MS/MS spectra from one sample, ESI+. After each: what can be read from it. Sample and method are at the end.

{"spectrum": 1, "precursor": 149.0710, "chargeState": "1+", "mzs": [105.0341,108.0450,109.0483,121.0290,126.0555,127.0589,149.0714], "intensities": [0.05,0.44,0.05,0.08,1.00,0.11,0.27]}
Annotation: Ion formula probably C8H9N2O+. Much of the strong signal is not assigned to this ion. RT = 0.0 min

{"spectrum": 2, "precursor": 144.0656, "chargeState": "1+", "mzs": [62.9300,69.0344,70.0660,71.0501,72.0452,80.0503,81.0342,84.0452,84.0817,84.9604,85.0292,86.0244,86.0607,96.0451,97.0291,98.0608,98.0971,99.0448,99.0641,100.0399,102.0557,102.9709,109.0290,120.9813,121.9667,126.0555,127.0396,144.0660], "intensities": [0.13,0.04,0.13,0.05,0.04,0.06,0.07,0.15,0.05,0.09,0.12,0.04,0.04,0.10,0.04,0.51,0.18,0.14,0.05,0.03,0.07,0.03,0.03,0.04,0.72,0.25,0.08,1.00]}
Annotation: Ion formula C6H10NO3+; adduct and structure open. (p = 1.00). RT = 0.0 min.
Peaks:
  144.0660 C6H10NO3+ (precursor)
  127.0396 C6H7O3+ (loss of NH3)
  126.0555 C6H8NO2+ (loss of H2O)
  109.0290 C6H5O2+ (loss of H2O + NH3)
  102.0557 C4H8NO2+ (loss of C2H2O)
  100.0399 C4H6NO2+ (loss of C2H4O)
  99.0448 C5H7O2+ (loss of CH3NO)
  98.0608 C5H8NO+ (loss of CH2O2)
  97.0291 C5H5O2+ (loss of CH5NO)
  96.0451 C5H6NO+ (loss of CH4O2)
  86.0607 C4H8NO+ (loss of C2H2O2)
  86.0244 C3H4NO2+ (loss of C3H6O)
  85.0292 C4H5O2+ (loss of C2H5NO)
  84.0452 C4H6NO+ (loss of C2H4O2)
  81.0342 C5H5O+ (loss of CH5NO2)
  80.0503 C5H6N+ (loss of CH2O2 + H2O)
  72.0452 C3H6NO+ (loss of C3H4O2)
  71.0501 C4H7O+ (loss of C2H3NO2)
  70.0660 C4H8N+ (loss of C2H2O3)
  69.0344 C4H5O+ (loss of C2H5NO2)

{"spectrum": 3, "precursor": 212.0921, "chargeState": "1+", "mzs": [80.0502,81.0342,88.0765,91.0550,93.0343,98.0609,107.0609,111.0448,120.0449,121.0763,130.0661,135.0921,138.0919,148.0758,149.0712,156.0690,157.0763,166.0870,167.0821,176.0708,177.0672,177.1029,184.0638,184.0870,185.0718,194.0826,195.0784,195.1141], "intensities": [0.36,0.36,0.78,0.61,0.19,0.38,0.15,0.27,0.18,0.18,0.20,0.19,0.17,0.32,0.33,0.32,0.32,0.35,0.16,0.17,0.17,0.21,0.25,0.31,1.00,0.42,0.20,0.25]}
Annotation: Likely formula C10H13NO4 ([M+H]+, ion C10H14NO4+). (p = 0.81). RT = 0.1 min.
Peaks:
  194.0826 C10H12NO3+ (loss of H2O)
  176.0708 C10H10NO2+ (loss of 2 H2O)
  166.0870 C9H12NO2+ (loss of CH2O2)
  148.0758 C9H10NO+ (loss of CH2O2 + H2O)
  138.0919 C8H12NO+ (loss of C2H2O3)
  130.0661 C9H8N+ (loss of CH6O4)
  120.0449 C7H6NO+ (loss of C3H8O3)
  111.0448 C6H7O2+
  98.0609 C5H8NO+
  93.0343 C6H5O+
  91.0550 C7H7+
  88.0765 C4H10NO+
  81.0342 C5H5O+
  80.0502 C5H6N+

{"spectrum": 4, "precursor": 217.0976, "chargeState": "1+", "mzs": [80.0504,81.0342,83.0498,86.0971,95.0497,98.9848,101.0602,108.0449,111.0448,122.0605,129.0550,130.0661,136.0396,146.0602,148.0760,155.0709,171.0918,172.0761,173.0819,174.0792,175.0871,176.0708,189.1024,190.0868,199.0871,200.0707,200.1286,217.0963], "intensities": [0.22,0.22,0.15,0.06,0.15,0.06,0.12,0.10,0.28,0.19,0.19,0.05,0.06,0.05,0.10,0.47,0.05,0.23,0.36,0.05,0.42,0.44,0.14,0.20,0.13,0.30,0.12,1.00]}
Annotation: Neutral losses: NH3 to 200.0707, HCN to 190.0868, C2H2O to 175.0871, CH3NO to 172.0761. Fragments with one fitting formula: 136.0396 C7H6NO2+, 130.0661 C9H8N+, 122.0605 C7H8NO+, 111.0448 C6H7O2+, 108.0449 C6H6NO+, 101.0602 C5H9O2+, 95.0497 C6H7O+, 83.0498 C5H7O+, 81.0342 C5H5O+, 80.0504 C5H6N+. No confident formula. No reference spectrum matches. RT = 0.1 min

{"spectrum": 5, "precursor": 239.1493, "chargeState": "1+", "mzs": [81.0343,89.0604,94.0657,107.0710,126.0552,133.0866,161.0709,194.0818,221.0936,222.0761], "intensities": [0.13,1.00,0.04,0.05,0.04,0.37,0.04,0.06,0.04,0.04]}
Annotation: Likely pentaethylene glycol, OCCOCCOCCOCCOCCO (C10H22O6, [M+H]+). Likely class: Organooxygen compounds. (p = 0.72). RT = 0.1 min.
Peaks:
  133.0866 C6H13O3+ from *CCOCCOCCO
  107.0710 C4H11O3+ from *OCCOCCO
  89.0604 C4H9O2+ from *CCOCCO
  81.0343 C5H5O+
Candidates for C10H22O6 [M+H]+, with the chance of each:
  pentaethylene glycol, OCCOCCOCCOCCOCCO, p=0.72
  2-[2-[1-[2-(2-hydroxyethoxy)ethoxy]ethoxy]ethoxy]ethanol, CC(OCCOCCO)OCCOCCO, p=0.03
  not listed, p=0.25

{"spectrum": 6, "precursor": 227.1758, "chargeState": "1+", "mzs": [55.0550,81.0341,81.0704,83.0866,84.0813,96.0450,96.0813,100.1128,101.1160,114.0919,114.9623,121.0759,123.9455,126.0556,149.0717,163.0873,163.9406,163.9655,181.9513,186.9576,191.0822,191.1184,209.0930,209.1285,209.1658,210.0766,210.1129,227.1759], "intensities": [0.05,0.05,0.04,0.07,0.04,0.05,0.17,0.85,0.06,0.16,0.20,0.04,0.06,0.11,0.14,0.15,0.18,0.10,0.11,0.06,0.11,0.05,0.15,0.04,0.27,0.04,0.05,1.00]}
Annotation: Ion formula probably C12H23N2O2+. (p = 0.86). RT = 0.1 min.
Peaks:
  227.1759 C12H23N2O2+ (precursor)
  209.1658 C12H21N2O+ (loss of H2O)
  126.0556 C6H8NO2+
  121.0759 C7H9N2+
  114.0919 C6H12NO+
  100.1128 C6H14N+
  96.0813 C6H10N+
  96.0450 C5H6NO+
  84.0813 C5H10N+
  83.0866 C6H11+
  81.0704 C6H9+
  81.0341 C5H5O+
  55.0550 C4H7+

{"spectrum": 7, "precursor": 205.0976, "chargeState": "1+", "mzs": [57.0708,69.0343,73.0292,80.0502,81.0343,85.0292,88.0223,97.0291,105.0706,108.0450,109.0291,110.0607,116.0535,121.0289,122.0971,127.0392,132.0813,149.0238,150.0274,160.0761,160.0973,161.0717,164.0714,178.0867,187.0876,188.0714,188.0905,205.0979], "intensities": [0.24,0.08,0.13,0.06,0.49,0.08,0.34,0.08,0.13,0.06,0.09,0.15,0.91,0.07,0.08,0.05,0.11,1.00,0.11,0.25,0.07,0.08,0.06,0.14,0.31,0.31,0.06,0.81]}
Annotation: Ion formula probably C11H13N2O2+. RT = 0.2 min

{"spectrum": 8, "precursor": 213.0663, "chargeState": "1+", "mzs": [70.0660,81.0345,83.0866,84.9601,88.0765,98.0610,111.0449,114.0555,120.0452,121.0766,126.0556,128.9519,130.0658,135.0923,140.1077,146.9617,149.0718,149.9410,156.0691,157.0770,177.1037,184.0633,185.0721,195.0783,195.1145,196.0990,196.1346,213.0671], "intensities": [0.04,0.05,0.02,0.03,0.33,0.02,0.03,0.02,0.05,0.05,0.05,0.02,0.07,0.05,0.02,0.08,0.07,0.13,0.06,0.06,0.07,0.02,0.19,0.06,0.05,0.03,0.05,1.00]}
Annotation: Ion formula probably C12H9N2O2+. RT = 0.2 min

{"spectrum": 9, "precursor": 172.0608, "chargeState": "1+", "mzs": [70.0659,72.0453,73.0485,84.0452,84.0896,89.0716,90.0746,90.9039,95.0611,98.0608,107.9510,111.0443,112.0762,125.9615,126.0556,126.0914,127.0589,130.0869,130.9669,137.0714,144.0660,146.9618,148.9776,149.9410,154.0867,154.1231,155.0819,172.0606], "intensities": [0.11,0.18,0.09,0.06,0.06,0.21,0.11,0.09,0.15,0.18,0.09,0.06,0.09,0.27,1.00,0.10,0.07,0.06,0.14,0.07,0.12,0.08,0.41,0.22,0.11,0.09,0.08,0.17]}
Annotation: Ion formula C7H10NO4+; adduct and structure open. RT = 0.2 min

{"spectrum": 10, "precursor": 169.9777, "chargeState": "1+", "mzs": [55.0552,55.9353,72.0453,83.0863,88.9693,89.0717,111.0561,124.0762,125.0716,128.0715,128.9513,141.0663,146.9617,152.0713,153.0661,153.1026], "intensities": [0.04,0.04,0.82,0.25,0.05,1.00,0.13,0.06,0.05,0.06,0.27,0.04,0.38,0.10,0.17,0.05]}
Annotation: No confident formula. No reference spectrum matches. RT = 0.2 min

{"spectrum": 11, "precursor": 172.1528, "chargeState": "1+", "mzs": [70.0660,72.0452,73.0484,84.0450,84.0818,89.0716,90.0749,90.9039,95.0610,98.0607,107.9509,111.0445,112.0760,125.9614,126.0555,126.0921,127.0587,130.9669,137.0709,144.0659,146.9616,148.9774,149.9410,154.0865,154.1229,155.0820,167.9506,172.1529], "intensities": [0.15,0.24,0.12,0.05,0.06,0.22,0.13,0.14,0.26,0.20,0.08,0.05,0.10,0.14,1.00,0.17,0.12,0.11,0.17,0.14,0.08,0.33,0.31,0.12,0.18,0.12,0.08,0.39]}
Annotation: Ion formula C9H19N2O+; adduct and structure open. What was isolated is the M+1 isotope of that ion. RT = 0.2 min

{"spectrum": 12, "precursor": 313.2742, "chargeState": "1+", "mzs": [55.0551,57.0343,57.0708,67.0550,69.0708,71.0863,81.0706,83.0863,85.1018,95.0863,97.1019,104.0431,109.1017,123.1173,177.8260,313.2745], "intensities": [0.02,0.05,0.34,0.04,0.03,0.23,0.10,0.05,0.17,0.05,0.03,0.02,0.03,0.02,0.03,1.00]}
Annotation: Probably MG 16:0, C19H38O4, as [M+H-H2O]+. (p = 0.83). RT = 0.4 min.
Peaks:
  313.2745 C19H37O3+ (precursor)
  123.1173 C9H15+
  109.1017 C8H13+
  97.1019 C7H13+
  95.0863 C7H11+
  85.1018 C6H13+
  83.0863 C6H11+
  81.0706 C6H9+
  71.0863 C5H11+
  69.0708 C5H9+
  67.0550 C5H7+
  57.0708 C4H9+
  57.0343 C3H5O+
  55.0551 C4H7+

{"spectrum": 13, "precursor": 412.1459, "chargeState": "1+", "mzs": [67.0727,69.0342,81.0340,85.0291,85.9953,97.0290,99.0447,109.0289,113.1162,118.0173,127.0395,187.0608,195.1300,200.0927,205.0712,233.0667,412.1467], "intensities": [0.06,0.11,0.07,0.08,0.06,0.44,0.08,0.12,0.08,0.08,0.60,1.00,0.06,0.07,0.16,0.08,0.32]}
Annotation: Likely formula C15H22O12 ([M+NH4]+, ion C15H26NO12+). (p = 0.85). RT = 0.4 min.
Peaks:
  412.1467 C15H26NO12+ (precursor)
  233.0667 C9H13O7+
  205.0712 C8H13O6+
  200.0927 C9H14NO4+
  187.0608 C8H11O5+
  127.0395 C6H7O3+
  109.0289 C6H5O2+
  99.0447 C5H7O2+
  97.0290 C5H5O2+
  85.0291 C4H5O2+
  81.0340 C5H5O+
  69.0342 C4H5O+

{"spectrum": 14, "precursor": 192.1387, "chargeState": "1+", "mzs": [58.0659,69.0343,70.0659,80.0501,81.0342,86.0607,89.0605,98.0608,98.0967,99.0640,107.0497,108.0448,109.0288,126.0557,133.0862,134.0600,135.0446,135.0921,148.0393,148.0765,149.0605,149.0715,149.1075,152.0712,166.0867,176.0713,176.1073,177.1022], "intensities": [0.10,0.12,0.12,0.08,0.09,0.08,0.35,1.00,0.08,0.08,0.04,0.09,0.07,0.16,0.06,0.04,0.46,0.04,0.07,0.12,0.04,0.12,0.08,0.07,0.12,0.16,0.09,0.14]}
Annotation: Likely formula C12H17NO ([M+H]+, ion C12H18NO+). Much of the strong signal is not assigned to this ion. RT = 0.4 min

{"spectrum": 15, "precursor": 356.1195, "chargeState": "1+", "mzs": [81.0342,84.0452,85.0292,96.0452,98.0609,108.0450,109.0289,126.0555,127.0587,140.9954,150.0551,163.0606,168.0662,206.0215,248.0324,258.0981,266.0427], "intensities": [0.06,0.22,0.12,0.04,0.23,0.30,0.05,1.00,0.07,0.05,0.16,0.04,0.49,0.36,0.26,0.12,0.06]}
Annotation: Fragments with one fitting formula: 126.0555 C6H8NO2+, 108.0450 C6H6NO+, 98.0609 C5H8NO+, 85.0292 C4H5O2+, 84.0452 C4H6NO+, 81.0342 C5H5O+. Possible markers: 84.0452 (glutamate or glutamine fragment). No confident formula. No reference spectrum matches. RT = 0.4 min

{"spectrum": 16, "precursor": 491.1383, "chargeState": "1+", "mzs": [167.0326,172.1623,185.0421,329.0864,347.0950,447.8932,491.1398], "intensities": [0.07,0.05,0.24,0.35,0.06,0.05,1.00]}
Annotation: Likely formula C18H28O14 ([M+Na]+, ion C18H28NaO14+). Another ion of the same compound would help confirm this. (p = 0.81). RT = 0.4 min.
Peaks:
  491.1398 C18H28NaO14+ (precursor)
  329.0864 C12H18NaO9+
  167.0326 C6H8NaO4+

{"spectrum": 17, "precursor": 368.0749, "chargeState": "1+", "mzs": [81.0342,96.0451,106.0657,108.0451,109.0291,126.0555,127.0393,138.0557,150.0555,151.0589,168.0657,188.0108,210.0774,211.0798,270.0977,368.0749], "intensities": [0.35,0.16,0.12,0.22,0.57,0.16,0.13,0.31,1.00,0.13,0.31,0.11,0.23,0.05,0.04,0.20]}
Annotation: Ion formula probably C14H19KNO8+. (p = 0.68). RT = 0.4 min.
Peaks:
  368.0749 C14H19KNO8+ (precursor)
  210.0774 C10H12NO4+
  168.0657 C8H10NO3+
  150.0555 C8H8NO2+
  138.0557 C7H8NO2+
  127.0393 C6H7O3+
  126.0555 C6H8NO2+
  109.0291 C6H5O2+
  108.0451 C6H6NO+
  106.0657 C7H8N+
  96.0451 C5H6NO+
  81.0342 C5H5O+
Candidates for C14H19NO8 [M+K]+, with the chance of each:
  CC(=O)OCC1OC2OC(C)=NC2C(OC(C)=O)C1OC(C)=O, p=0.31
  CC(=O)NC1=COC(COC(C)=O)C(OC(C)=O)C1OC(C)=O, p=0.10
  CC(=O)OCC(OC(C)=O)C1OC2OC(C)=NC2C1OC(C)=O, p=0.03
  not listed, p=0.56

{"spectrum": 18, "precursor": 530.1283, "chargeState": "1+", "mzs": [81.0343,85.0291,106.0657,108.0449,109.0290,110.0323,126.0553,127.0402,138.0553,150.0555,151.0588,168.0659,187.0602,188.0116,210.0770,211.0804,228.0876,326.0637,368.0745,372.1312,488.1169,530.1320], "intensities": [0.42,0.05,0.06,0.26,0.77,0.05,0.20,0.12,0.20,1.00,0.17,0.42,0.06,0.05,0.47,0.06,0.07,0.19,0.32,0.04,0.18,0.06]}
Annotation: Fragments with one fitting formula: 150.0555 C8H8NO2+, 138.0553 C7H8NO2+, 127.0402 C6H7O3+, 126.0553 C6H8NO2+, 109.0290 C6H5O2+, 108.0449 C6H6NO+, 106.0657 C7H8N+, 85.0291 C4H5O2+, 81.0343 C5H5O+. No confident formula. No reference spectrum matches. RT = 0.4 min

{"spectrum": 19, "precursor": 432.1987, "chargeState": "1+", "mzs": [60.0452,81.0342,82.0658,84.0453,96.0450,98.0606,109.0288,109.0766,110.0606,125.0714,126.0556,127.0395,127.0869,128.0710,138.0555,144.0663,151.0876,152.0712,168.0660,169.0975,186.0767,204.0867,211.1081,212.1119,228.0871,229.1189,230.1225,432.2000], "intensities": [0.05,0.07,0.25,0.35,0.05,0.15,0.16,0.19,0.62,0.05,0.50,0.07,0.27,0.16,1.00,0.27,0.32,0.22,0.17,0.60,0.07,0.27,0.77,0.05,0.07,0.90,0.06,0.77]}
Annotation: Neutral losses: C8H13NO5 to 229.1189. Fragments with one fitting formula: 168.0660 C8H10NO3+, 152.0712 C8H10NO2+, 151.0876 C8H11N2O+, 144.0663 C6H10NO3+, 138.0555 C7H8NO2+, 128.0710 C6H10NO2+, 127.0869 C6H11N2O+, 127.0395 C6H7O3+, 126.0556 C6H8NO2+, 110.0606 C6H8NO+, 109.0766 C6H9N2+, 109.0288 C6H5O2+, 98.0606 C5H8NO+, 96.0450 C5H6NO+, 84.0453 C4H6NO+, 82.0658 C5H8N+, 81.0342 C5H5O+. Possible markers: 84.0453 (glutamate or glutamine fragment). No confident formula. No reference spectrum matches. RT = 0.5 min

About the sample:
Organism or sample type: Cyrtopodium glutiniferum
Instrument: Q Exactive Plus
Preparation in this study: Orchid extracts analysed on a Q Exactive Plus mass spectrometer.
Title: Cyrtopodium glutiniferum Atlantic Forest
